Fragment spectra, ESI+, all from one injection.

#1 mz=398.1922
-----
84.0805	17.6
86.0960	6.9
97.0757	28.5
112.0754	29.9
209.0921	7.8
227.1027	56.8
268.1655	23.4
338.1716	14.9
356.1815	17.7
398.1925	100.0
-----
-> Tentative composition C18H28N3O7+. It comes off at 103 s.
Assigned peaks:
  84.0805 C5H10N+
  86.0960 C5H12N+
  97.0757 C5H9N2+
  112.0754 C6H10NO+
  209.0921 C10H13N2O3+ loss of C8H15NO4
  227.1027 C10H15N2O4+ loss of C8H13NO3
  268.1655 C13H22N3O3+ loss of C5H6O4
  356.1815 C16H26N3O6+ loss of C2H2O
  398.1925 C18H28N3O7+ precursor

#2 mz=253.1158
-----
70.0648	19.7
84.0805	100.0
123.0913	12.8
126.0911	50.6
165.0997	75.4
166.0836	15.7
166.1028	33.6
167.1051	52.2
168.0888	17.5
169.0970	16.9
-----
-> Tentatively N,N'-Diacetyl-lysine, CC(=O)NCCCCC(NC(C)=O)C(=O)O (C10H18N2O4, [M+Na]+). Class: Carboxylic acids and derivatives. It comes off at 103 s.
Assigned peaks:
  70.0648 C4H8N+ loss of C6H10NNaO4
  84.0805 C5H10N+ loss of C5H8NNaO4
  123.0913 C7H11N2+ loss of C3H7NaO4
  126.0911 C7H12NO+ loss of C3H6NNaO3
  165.0997 C7H14N2NaO+ loss of C3H4O3
  166.0836 C7H13NNaO2+ loss of C3H5NO2
  168.0888 C8H12N2O2+•
  169.0970 C8H13N2O2+ loss of C2H5NaO2
Candidates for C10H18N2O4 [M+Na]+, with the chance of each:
  64% N,N'-Diacetyl-lysine, CC(=O)NCCCCC(NC(C)=O)C(=O)O
  36% something else

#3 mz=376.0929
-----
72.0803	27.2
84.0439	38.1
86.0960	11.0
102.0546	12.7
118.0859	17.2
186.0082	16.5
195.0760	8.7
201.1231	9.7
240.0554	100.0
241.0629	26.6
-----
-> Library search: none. No confident formula. Low-mass fragments fit 118.0859 C5H12NO2+, 102.0546 C4H8NO2+, 86.0960 C5H12N+, 84.0439 C4H6NO+, 72.0803 C4H10N+. Commonly read as 84.0439 (glutamate or glutamine fragment), though other structures fit. It comes off at 105 s.

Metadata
Species: Amycolatopsis japonicum
Instrument: Orbitrap ID-X
Preparation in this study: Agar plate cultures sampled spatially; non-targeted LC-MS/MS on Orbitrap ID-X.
Setting: agar plate
Genotype: EDDS gene deletion mutant
Study: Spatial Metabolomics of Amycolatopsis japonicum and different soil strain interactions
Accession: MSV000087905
